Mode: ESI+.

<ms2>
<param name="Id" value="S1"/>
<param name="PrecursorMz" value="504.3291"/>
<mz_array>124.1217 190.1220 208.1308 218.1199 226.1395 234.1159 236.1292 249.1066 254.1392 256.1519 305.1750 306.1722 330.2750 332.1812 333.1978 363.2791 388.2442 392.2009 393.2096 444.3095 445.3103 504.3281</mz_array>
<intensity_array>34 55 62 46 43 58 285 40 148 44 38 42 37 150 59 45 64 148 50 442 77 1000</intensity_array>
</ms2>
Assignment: Tentative composition C27H47NNaO6+. Retention 8.8 min.
Annotated peaks: 190.1220: C12H16NO+; 208.1308: C12H18NO2+; 226.1395: C10H21NNaO3+; 256.1519: C13H22NO4+; 330.2750: C20H37NNaO+ loss of C7H10O5; 332.1812: C17H27NNaO4+ loss of C10H20O2; 388.2442: C21H35NNaO4+ loss of C6H12O2; 392.2009: C19H31NNaO6+ loss of C8H16; 393.2096: C19H32NNaO6+•; 444.3095: C27H42NO4+ loss of H5NaO2; 504.3281: precursor

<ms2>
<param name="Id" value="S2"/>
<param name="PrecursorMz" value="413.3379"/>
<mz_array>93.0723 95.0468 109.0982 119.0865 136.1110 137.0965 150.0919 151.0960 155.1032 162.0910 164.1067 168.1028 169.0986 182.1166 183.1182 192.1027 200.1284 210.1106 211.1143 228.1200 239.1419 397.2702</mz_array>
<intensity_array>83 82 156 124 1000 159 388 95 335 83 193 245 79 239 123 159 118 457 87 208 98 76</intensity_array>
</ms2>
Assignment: Tentative composition C23H45N2O4+. This scan alone may not settle the call. Retention 8.8 min.
Annotated peaks: 136.1110: C9H14N+; 162.0910: C10H12NO+; 164.1067: C10H14NO+; 182.1166: C10H16NO2+; 200.1284: C13H16N2+•; 210.1106: C11H16NO3+

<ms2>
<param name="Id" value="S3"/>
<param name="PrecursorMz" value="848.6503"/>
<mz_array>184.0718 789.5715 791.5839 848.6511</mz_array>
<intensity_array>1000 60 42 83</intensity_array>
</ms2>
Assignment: A weak lead: PC O-42:6, C50H90NO7P, [M+H]+. This scan alone may not settle the call. Retention 8.8 min.
Annotated peaks: 789.5715: C47H82O7P+ loss of C3H9N; 848.6511: precursor

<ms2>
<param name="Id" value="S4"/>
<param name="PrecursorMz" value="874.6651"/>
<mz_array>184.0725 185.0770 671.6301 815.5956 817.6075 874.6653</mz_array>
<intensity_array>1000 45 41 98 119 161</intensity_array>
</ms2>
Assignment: A weak lead: PC O-44:7, C52H92NO7P, [M+H]+. This scan alone may not settle the call. Retention 8.9 min.
Annotated peaks: 671.6301: C45H83O3+; 817.6075: C49H86O7P+ loss of C3H7N; 874.6653: precursor

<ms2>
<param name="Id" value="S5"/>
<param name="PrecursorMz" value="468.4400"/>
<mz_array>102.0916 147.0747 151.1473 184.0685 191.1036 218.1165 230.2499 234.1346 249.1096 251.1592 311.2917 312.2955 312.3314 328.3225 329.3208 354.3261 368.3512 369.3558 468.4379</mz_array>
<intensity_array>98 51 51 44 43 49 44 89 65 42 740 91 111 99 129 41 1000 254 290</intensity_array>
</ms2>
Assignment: Likely CCCCCCCCCCCCCCCCCC(=O)OCCN1C(C)(C)CC(O)CC1(C)C or a close isomer (C29H57NO3, [M+H]+). Retention 9.0 min.
Annotated peaks: 102.0916: C5H12NO+; 151.1473: C11H19+; 311.2917: C20H39O2+ loss of C9H19NO; 368.3512: C23H46NO2+ loss of C6H12O; 468.4379: precursor
Possible structures for C29H57NO3 [M+H]+ (probability): 73% CCCCCCCCCCCCCCCCCC(=O)OCCN1C(C)(C)CC(O)CC1(C)C; 27% not listed

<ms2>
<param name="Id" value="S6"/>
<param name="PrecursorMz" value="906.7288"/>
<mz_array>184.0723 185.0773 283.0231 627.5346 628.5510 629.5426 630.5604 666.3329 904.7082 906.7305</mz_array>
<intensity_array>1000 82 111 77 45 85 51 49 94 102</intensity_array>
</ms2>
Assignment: Ion C54H101NO7P+, likely [M+H]+ of C54H100NO7P; structure open. Retention 9.0 min.

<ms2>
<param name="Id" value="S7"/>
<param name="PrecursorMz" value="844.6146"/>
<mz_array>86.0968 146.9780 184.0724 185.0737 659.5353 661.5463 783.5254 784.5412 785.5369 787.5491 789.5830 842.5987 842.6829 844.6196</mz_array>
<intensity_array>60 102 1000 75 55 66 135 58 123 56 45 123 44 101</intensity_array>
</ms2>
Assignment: Tentative composition C48H88NNaO7P+. Retention 9.0 min.
Annotated peaks: 86.0968: C5H12N+; 785.5369: C45H79NaO7P+ loss of C3H9N; 844.6196: precursor

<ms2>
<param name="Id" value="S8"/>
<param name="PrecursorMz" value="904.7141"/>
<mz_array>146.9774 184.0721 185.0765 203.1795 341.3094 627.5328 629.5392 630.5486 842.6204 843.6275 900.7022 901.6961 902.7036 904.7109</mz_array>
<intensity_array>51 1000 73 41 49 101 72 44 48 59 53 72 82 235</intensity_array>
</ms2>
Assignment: Likely the lipid PC O-46:6 (C54H98NO7P, [M+H]+). Retention 9.0 min.
Annotated peaks: 627.5328: C41H71O4+

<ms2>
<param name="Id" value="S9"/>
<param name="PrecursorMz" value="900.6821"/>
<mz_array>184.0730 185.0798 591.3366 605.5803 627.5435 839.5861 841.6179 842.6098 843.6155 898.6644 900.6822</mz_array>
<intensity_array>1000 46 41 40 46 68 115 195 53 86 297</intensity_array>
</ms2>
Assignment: Likely the lipid PC O-46:8 (C54H94NO7P, [M+H]+). This scan alone may not settle the call. Retention 9.0 min.
Annotated peaks: 185.0798: C9H13O4+; 605.5803: C40H77O3+; 842.6098: C51H87O7P+•; 900.6822: precursor

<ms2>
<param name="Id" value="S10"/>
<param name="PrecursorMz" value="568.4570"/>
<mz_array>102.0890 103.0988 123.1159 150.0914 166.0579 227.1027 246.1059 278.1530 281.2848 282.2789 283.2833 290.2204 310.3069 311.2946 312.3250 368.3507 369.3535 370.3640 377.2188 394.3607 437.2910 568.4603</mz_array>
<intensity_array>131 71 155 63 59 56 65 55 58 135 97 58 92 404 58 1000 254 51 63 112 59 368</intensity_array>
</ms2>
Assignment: Tentative composition C33H62NO6+. This scan alone may not settle the call. Retention 9.1 min.
Annotated peaks: 123.1159: C9H15+; 282.2789: C18H36NO+; 310.3069: C20H40NO+; 312.3250: C20H42NO+; 368.3507: C23H46NO2+; 370.3640: C23H48NO2+ loss of C10H14O4; 568.4603: precursor

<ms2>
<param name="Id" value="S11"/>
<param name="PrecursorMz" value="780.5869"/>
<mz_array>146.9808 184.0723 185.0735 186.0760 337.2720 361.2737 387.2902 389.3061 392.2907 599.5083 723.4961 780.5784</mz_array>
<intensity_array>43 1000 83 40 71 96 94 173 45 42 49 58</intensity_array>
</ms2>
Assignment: Tentative composition C45H83NO7P+. Retention 9.1 min.
Annotated peaks: 337.2720: C21H37O3+; 389.3061: C28H39N+•; 780.5784: precursor

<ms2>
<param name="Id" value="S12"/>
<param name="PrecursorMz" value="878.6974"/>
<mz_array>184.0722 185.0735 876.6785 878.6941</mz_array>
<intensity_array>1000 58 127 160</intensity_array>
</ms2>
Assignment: Ion C52H97NO7P+, likely [M+H]+ of C52H96NO7P; structure open. Retention 9.1 min.

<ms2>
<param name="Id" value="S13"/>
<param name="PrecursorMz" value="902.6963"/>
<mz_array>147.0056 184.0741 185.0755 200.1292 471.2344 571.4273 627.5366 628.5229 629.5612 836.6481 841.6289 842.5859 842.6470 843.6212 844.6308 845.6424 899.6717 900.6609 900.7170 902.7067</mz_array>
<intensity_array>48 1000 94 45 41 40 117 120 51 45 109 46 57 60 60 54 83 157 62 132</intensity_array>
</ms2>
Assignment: Tentative composition C54H97NO7P+. Retention 9.1 min.
Annotated peaks: 836.6481: C49H91NO7P+ loss of C5H6; 841.6289: C51H88NO6P+•; 843.6212: C51H88O7P+ loss of C3H9N

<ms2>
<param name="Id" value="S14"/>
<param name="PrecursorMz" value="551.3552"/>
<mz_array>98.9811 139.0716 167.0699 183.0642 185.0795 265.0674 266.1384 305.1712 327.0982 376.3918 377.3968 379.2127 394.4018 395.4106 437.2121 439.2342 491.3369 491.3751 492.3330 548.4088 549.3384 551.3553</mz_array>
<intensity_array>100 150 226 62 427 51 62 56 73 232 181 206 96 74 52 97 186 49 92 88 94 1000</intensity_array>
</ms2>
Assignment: Tentative composition C29H52NaO8+. This scan alone may not settle the call. Retention 9.4 min.

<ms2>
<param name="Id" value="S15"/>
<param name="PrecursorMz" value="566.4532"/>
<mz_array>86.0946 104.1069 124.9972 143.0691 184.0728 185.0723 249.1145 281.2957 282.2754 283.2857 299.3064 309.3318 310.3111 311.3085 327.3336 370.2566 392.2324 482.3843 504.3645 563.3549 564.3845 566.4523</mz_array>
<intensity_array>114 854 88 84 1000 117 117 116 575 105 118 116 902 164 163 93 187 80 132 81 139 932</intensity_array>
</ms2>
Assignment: Tentative composition C30H65NO6P+. This scan alone may not settle the call. Retention 9.4 min.

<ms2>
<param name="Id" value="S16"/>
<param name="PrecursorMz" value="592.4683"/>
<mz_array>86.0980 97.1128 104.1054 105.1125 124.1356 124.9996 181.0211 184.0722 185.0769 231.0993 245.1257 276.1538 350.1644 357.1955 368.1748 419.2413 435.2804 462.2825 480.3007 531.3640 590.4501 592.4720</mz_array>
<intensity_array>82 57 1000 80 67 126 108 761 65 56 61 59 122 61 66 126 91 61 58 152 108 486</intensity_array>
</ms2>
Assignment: Likely the lipid LPC O-24:1 (C32H66NO6P, [M+H]+). Retention 9.4 min.
Annotated peaks: 104.1054: C5H14NO+; 124.9996: C2H6O4P+; 592.4720: precursor

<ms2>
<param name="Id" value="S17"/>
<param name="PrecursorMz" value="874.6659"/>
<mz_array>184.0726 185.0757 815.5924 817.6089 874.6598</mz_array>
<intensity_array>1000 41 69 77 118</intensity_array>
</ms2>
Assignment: A weak lead: PC O-44:7, C52H92NO7P, [M+H]+. This scan alone may not settle the call. Retention 9.5 min.
Annotated peaks: 815.5924: C49H84O7P+ loss of C3H9N; 874.6598: precursor

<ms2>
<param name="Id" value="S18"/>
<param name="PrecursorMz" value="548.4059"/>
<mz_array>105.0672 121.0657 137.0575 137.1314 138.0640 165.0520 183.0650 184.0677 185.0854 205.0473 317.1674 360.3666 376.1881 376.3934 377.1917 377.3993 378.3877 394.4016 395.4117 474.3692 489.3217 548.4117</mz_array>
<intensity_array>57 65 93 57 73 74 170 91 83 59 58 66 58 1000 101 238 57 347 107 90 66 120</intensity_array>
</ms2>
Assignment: Likely the lipid LPE O-24:2 (C29H58NO6P, [M+H]+). This scan alone may not settle the call. Retention 9.5 min.
Annotated peaks: 137.1314: C10H17+; 376.3934: C26H50N+ loss of C3H9O6P; 394.4016: C26H52NO+ loss of C3H7O5P; 474.3692: C26H53NO4P+ loss of C3H6O2

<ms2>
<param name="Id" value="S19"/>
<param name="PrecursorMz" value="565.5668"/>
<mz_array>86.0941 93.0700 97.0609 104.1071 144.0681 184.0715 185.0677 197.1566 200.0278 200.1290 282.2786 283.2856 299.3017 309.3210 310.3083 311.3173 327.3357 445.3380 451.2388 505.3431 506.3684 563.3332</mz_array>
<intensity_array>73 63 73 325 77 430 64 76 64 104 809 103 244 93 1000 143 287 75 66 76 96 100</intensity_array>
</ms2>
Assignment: By mass alone: 104.1071 C5H14NO+, 93.0700 C7H9+. Formula: undetermined. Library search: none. Retention 9.5 min.

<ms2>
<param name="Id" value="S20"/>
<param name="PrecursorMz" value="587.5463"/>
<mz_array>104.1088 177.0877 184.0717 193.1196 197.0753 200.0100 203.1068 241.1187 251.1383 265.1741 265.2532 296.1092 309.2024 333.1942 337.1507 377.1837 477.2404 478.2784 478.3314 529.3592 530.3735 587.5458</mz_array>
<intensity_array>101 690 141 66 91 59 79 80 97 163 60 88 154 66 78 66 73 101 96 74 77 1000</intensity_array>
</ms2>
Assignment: Tentative composition C36H72N2NaO2+. Another ion of the same compound would help confirm this. Retention 9.6 min.

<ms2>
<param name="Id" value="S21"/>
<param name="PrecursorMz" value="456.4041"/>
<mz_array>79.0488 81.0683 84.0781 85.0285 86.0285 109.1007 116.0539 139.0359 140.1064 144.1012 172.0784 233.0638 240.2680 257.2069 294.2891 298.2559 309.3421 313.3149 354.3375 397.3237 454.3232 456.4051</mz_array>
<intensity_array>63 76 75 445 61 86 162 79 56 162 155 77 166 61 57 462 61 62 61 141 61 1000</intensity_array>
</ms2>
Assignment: By mass alone: 144.1012 C7H14NO2+, 140.1064 C8H14NO+, 109.1007 C8H13+, 85.0285 C4H5O2+. Formula: undetermined. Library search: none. Retention 9.6 min.

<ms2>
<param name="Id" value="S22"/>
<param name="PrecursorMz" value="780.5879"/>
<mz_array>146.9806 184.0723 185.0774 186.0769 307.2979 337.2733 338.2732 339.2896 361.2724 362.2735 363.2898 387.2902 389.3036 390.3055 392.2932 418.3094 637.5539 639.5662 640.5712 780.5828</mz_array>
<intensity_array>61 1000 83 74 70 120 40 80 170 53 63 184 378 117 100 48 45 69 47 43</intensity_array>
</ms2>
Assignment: Tentative composition C45H83NO7P+. Retention 9.6 min.
Annotated peaks: 307.2979: C21H39O+; 337.2733: C21H37O3+; 361.2724: C23H37O3+; 387.2902: C28H37N+•; 389.3036: C25H41O3+; 392.2932: C27H38NO+; 418.3094: C29H40NO+; 637.5539: C43H73O3+ loss of C2H10NO4P; 639.5662: C43H75O3+ loss of C2H8NO4P; 780.5828: precursor

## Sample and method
Organism: Homo sapiens
Acquired on: maXis
Method: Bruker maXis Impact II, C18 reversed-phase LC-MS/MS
Clinical group: cystic fibrosis
Extract: ethyl acetate and methanol
Material: sputum
Title: Longitudinal CF Sputum Samples
MassIVE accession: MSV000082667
